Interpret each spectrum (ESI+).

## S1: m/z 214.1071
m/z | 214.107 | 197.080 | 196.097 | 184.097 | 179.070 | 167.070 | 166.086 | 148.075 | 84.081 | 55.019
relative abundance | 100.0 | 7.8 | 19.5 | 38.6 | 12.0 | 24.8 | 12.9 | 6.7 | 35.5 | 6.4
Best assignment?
Mass differences fit NH3 to 197.080, H2O to 196.097, CH2O to 184.097, H2O + NH3 to 179.070. Fragments: 196.097 C10H14NO3+, 184.097 C9H14NO3+, 167.070 C9H11O3+, 84.081 C5H10N+. Likely formula C10H15NO4 ([M+H]+, ion C10H16NO4+). Eluted at 132 s.

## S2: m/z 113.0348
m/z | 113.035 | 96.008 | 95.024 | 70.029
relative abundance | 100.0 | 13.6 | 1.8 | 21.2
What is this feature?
Mass differences fit NH3 to 96.008, HNCO to 70.029. Likely Uracil, O=c1cc[nH]c(=O)[nH]1 (C4H4N2O2, [M+H]+). Eluted at 131 s.
Ranked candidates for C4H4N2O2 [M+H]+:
Uracil, O=c1cc[nH]c(=O)[nH]1: 80%
other: 20%

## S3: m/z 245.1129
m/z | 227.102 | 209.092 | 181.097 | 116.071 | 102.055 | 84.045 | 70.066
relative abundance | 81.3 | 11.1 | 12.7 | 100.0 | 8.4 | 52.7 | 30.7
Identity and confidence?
Mass differences fit H2O to 227.102, 2 H2O to 209.092, CH2O2 + H2O to 181.097, C5H7NO3 to 116.071. Assigned ions: 227.102 C10H15N2O4+, 209.092 C10H13N2O3+, 181.097 C9H13N2O2+, 116.071 C5H10NO2+, 84.045 C4H6NO+, 70.066 C4H8N+. [M+H]+ of C10H16N2O5; a weak lead is Glu-Pro, NC(CCC(=O)O)C(=O)N1CCCC1C(=O)O or something close to it. Eluted at 135 s.
Ranked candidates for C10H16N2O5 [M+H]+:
Glu-Pro, NC(CCC(=O)O)C(=O)N1CCCC1C(=O)O: 69%
other: 31%

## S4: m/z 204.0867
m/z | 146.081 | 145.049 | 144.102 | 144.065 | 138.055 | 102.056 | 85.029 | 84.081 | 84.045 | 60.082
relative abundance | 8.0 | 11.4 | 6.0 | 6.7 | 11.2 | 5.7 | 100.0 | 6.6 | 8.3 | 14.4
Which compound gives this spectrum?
Best ion formula, uncertain: C8H14NO5+. A better scan would help confirm this. Eluted at 133 s.
Ranked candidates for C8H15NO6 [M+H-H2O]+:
N-acetylglucosamine, CC(=O)NC1C(O)OC(CO)C(O)C1O: 21%
other: 79%

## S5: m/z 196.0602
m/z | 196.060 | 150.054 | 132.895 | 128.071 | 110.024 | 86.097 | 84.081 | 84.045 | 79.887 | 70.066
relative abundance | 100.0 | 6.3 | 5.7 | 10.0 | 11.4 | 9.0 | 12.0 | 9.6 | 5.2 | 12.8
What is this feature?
Mass differences fit CH2O2 to 150.054. The ion is C9H10NO4+. May be an in-source fragment. Eluted at 130 s.

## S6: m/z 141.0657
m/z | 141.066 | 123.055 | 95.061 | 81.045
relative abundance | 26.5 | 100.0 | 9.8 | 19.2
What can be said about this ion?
Mass differences fit H2O to 123.055, C2H4O2 to 81.045. [M+H]+ of C6H8N2O2; best candidate, uncertain: imidazole propionate, O=C(O)CCc1c[nH]cn1. Class: Azoles. Eluted at 118 s.
Ranked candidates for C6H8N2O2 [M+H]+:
imidazole propionate, O=C(O)CCc1c[nH]cn1: 53%
2-(1,2-dihydropyrazin-2-yl)acetic acid, O=C(O)CC1C=NC=CN1: 5%
other: 42%

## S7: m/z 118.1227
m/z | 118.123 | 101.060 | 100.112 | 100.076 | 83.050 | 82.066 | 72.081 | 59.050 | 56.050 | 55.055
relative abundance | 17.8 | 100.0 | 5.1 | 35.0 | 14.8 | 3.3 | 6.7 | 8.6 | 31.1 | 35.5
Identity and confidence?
Fragments: 100.112 C6H14N+, 72.081 C4H10N+, 59.050 C3H7O+, 56.050 C3H6N+, 55.055 C4H7+. Likely formula C6H15NO ([M+H]+, ion C6H16NO+). Some main peaks are unassigned, so the spectrum may be mixed. Eluted at 117 s.

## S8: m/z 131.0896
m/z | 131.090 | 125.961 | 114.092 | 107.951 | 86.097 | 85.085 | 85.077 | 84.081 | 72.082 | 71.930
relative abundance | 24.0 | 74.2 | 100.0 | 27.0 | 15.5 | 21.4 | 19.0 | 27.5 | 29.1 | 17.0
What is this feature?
Mass differences fit CH2O2 to 85.085. Best ion formula, uncertain: C6H12NO2+. The selected precursor is its M+1 isotope peak. Eluted at 119 s.

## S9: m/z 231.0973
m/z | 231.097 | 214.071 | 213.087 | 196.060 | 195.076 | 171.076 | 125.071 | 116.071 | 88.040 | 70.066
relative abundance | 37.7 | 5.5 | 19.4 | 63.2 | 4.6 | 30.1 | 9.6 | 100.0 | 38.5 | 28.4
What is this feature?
Mass differences fit H2O to 213.087, H2O + NH3 to 196.060, C2H4O2 to 171.076. Peaks explained: 196.060 C9H10NO4+, 171.076 C7H11N2O3+, 116.071 C5H10NO2+, 88.040 C3H6NO2+. Likely Aspartyl-proline, NC(CC(=O)O)C(=O)N1CCCC1C(=O)O or a close isomer (C9H14N2O5, [M+H]+). Eluted at 127 s.
Ranked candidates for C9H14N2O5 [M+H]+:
Aspartyl-proline, NC(CC(=O)O)C(=O)N1CCCC1C(=O)O: 71%
other: 29%

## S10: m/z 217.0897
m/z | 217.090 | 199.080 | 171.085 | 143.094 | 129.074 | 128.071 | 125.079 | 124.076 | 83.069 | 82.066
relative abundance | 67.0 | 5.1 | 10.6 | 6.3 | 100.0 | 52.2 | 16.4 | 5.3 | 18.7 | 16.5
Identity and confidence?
Mass differences fit CH2O2 to 171.085. The ion is C9H14NO5+. The selected precursor is its M+1 isotope peak. Eluted at 127 s.

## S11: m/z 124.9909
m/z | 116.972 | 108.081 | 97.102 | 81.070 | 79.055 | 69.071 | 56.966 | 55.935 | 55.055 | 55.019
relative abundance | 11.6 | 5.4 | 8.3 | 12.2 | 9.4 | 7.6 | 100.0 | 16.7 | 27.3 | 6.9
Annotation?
Unknown. Eluted at 141 s.

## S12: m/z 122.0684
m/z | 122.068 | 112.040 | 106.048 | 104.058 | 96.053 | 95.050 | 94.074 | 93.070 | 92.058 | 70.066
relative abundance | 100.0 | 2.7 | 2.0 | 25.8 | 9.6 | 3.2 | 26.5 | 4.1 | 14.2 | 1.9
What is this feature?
Mass differences fit H2O to 104.058, CO to 94.074, CH2O to 92.058. Best ion formula, uncertain: C8H9O+. The selected precursor is its M+1 isotope peak. Eluted at 136 s.

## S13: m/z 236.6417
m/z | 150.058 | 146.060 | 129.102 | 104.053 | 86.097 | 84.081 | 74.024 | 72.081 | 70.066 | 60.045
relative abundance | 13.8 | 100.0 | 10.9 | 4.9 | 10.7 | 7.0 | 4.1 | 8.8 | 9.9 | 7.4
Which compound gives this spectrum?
No confident match or formula. Eluted at 138 s.

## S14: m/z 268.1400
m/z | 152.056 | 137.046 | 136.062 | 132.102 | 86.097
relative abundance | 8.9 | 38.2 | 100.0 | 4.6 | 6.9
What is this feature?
Likely formula C11H17N5O3 ([M+H]+, ion C11H18N5O3+). A better scan would help confirm this. Eluted at 139 s.

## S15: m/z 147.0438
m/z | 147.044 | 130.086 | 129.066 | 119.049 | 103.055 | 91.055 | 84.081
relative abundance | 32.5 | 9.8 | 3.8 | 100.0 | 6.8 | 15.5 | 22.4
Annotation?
Mass differences fit CO to 119.049. Low-mass fragments fit 103.055 C8H7+, 91.055 C7H7+, 84.081 C5H10N+. Commonly read as 91.055 (benzyl or tropylium), 84.081 (lysine or pipecolate immonium), though other structures fit. Eluted at 140 s.

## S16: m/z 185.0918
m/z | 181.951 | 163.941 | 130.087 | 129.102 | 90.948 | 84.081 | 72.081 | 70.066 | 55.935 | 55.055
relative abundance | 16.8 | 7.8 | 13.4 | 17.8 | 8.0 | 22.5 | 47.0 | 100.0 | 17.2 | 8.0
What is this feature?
Assigned ions: 129.102 C6H13N2O+, 84.081 C5H10N+, 72.081 C4H10N+, 70.066 C4H8N+. Likely formula C8H12N2O3 ([M+H]+, ion C8H13N2O3+). Eluted at 122 s.

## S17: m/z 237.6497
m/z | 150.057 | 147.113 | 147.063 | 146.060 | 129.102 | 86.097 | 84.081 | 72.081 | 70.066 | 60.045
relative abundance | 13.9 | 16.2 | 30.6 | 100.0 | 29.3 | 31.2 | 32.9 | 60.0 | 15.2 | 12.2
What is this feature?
Unassigned. Eluted at 137 s.

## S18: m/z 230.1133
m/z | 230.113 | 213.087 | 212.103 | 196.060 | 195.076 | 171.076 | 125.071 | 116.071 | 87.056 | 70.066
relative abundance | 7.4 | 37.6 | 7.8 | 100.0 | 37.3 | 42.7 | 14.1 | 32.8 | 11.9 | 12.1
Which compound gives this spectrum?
Mass differences fit NH3 to 213.087, H2O + NH3 to 195.076. The ion is C9H16N3O4+. Class: Carboxylic acids and derivatives. Eluted at 122 s.

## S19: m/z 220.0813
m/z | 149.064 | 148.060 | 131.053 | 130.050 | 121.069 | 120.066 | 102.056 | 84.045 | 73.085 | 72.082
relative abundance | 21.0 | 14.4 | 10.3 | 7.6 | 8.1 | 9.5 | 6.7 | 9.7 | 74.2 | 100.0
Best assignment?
Likely formula C8H13NO6 ([M+H]+, ion C8H14NO6+). This spectrum alone may not be enough to confirm it. Eluted at 119 s.
Ranked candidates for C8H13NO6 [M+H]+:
N-lactoylglutamic acid, CC(O)C(=O)NC(CCC(=O)O)C(=O)O: 35%
other: 65%

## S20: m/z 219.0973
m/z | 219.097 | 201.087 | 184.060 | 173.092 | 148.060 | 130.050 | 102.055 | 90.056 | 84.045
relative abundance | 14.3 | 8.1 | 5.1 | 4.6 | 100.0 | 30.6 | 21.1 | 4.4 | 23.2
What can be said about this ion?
Likely Alanine glutamate, CC(N)C(=O)NC(CCC(=O)O)C(=O)O or a close isomer (C8H14N2O5, [M+H]+). Class: Carboxylic acids and derivatives. Eluted at 113 s.
Ranked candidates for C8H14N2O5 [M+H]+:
Alanine glutamate, CC(N)C(=O)NC(CCC(=O)O)C(=O)O: 82%
other: 18%

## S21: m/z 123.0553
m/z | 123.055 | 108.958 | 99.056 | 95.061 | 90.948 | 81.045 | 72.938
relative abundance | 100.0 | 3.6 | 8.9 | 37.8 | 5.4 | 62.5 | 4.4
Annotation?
Mass differences fit CO to 95.061, C2H2O to 81.045. Likely imidazole propionate, O=C(O)CCc1c[nH]cn1 (C6H8N2O2, [M+H-H2O]+). Class: Azoles. Eluted at 118 s.
Ranked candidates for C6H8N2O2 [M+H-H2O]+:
imidazole propionate, O=C(O)CCc1c[nH]cn1: 80%
other: 20%

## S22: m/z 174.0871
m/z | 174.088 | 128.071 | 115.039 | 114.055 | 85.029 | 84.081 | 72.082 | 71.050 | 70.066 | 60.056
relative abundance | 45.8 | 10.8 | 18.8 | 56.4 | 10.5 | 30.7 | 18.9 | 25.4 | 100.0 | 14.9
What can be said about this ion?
Assigned ions: 115.039 C5H7O3+, 114.055 C5H8NO2+, 84.081 C5H10N+, 72.082 C4H10N+, 71.050 C4H7O+, 70.066 C4H8N+. Best ion formula, uncertain: C6H12N3O3+. Eluted at 116 s.
Ranked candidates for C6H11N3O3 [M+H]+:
2-oxoarginine, N=C(N)NCCCC(=O)C(=O)O: 39%
other: 61%

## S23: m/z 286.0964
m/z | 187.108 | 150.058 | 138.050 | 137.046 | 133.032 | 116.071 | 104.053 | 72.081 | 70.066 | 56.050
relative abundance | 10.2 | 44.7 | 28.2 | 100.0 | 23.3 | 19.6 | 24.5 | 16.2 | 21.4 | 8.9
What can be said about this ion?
Low-mass fragments fit 137.046 C5H5N4O+, 116.071 C5H10NO2+, 72.081 C4H10N+. Formula candidates: C10H16N5O3S+ 0.63. The first would be C10H15N5O3S as [M+H]+. Eluted at 137 s.

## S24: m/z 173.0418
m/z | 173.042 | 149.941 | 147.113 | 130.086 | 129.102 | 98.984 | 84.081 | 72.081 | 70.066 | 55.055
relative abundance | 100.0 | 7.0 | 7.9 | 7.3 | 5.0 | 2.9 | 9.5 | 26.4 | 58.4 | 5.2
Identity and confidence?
Unassigned. Eluted at 116 s.

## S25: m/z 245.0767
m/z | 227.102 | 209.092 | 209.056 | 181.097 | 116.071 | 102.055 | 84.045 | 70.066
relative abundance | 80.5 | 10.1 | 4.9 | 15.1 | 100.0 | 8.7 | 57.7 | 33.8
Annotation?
Likely formula C9H12N2O6 ([M+H]+, ion C9H13N2O6+). Eluted at 133 s.
Ranked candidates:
NC(CCC(=O)O)C(=O)NC(CC(=O)O)C(=O)O as [M+H-H2O]+: 18%
PyroGlu-Asp, O=C(O)CC(NC(=O)C1CCC(=O)N1)C(=O)O as [M+H]+: 13%
other: 69%

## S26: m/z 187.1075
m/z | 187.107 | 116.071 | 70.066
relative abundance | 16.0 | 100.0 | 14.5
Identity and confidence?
Likely Alanyl-proline, CC(N)C(=O)N1CCCC1C(=O)O or a close isomer (C8H14N2O3, [M+H]+). Class: Carboxylic acids and derivatives. Eluted at 133 s.
Ranked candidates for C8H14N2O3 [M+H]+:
Alanyl-proline, CC(N)C(=O)N1CCCC1C(=O)O: 74%
other: 26%

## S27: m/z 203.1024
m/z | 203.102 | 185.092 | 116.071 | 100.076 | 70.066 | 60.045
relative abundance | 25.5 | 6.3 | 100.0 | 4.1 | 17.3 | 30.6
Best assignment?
Likely Ser-Pro, NC(CO)C(=O)N1CCCC1C(=O)O or a close isomer (C8H14N2O4, [M+H]+). Eluted at 120 s.
Ranked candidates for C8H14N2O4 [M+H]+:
Ser-Pro, NC(CO)C(=O)N1CCCC1C(=O)O: 71%
other: 29%

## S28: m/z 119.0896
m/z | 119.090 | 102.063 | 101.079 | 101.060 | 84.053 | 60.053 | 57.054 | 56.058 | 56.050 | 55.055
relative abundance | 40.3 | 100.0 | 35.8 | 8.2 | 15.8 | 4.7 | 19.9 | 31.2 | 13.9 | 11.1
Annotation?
Mass differences fit NH3 to 102.063, H2O to 101.079, H2O + NH3 to 84.053. Eluted at 114 s.

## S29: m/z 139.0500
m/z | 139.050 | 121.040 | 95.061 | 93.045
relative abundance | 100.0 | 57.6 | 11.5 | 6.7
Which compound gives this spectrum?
Mass differences fit H2O to 121.040, CO2 to 95.061, CH2O2 to 93.045. Fragments: 121.040 C6H5N2O+, 95.061 C5H7N2+, 93.045 C5H5N2+. Likely Urocanic acid, O=C(O)C=Cc1cnc[nH]1 (C6H6N2O2, [M+H]+). Class: Azoles. Eluted at 121 s.
Ranked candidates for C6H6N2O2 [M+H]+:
Urocanic acid, O=C(O)C=Cc1cnc[nH]1: 81%
other: 19%

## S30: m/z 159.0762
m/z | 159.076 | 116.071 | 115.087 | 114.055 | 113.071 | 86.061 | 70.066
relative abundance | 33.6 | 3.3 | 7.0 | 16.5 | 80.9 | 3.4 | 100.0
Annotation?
Mass differences fit CH3NO to 114.055, CH2O2 to 113.071. Likely formula C6H10N2O3 ([M+H]+, ion C6H11N2O3+). Eluted at 112 s.
Ranked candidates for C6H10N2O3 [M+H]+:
NC(CCCN=C=O)C(=O)O (in silico): 9%
2-oxo-1,3-diazepane-4-carboxylic acid, O=C1NCCCC(C(=O)O)N1: 7%
other: 84%

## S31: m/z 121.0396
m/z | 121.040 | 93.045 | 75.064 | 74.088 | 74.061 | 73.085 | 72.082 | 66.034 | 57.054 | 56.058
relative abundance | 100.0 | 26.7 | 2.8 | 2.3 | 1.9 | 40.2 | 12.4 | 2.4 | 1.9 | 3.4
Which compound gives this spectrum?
Mass differences fit CO to 93.045. The ion is C6H5N2O+. Eluted at 123 s.

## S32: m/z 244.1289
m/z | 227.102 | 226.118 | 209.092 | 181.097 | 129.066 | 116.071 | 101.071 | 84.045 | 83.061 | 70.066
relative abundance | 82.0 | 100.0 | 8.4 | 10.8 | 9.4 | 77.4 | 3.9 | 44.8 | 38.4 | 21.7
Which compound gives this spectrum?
Mass differences fit NH3 to 227.102, H2O to 226.118. [M+H]+ of C10H17N3O4; a weak lead is glutaminylproline, NC(=O)CCC(N)C(=O)N1CCCC1C(=O)O or something close to it. Class: Carboxylic acids and derivatives. Eluted at 123 s.
Ranked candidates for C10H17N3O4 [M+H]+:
glutaminylproline, NC(=O)CCC(N)C(=O)N1CCCC1C(=O)O: 61%
other: 39%

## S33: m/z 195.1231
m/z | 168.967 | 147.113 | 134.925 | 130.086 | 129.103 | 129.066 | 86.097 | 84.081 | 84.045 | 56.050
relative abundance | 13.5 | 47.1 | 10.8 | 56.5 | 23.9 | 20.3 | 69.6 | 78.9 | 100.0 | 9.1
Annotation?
Low-mass fragments fit 130.086 C6H12NO2+, 129.103 C6H13N2O+, 86.097 C5H12N+, 84.081 C5H10N+, 84.045 C4H6NO+. Commonly read as 86.097 (leucine or isoleucine immonium), 84.081 (lysine or pipecolate immonium), 84.045 (glutamate or glutamine fragment), though other structures fit. Eluted at 130 s.

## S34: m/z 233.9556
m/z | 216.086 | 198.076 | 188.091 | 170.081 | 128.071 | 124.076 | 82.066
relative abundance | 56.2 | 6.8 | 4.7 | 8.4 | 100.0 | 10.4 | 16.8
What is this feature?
Best ion formula, uncertain: C3H8NO5S3+. A better scan would help confirm this. Some main peaks are unassigned, so the spectrum may be mixed. Eluted at 127 s.

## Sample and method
Instrument: Q Exactive
Sample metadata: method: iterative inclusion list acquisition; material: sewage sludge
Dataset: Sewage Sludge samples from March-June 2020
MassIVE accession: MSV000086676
